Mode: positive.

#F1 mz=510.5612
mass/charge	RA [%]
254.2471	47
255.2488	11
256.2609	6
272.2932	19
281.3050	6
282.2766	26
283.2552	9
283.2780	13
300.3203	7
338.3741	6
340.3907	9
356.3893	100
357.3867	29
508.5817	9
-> Tentative composition C34H72NO+. Observed at 579 s.

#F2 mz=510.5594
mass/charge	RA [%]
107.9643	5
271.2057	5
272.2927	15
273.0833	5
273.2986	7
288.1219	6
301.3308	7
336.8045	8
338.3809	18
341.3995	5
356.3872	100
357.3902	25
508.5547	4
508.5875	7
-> Tentative composition C34H72NO+. A better scan would help confirm this. Observed at 575 s.

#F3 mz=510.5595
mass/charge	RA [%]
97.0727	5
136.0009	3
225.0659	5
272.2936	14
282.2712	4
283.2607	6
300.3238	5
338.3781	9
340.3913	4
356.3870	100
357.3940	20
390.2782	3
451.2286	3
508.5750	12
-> Tentative composition C34H72NO+. A better scan would help confirm this. Observed at 576 s.

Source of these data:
Instrument: maXis
Method: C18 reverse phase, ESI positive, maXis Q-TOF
Run type: blank
Title: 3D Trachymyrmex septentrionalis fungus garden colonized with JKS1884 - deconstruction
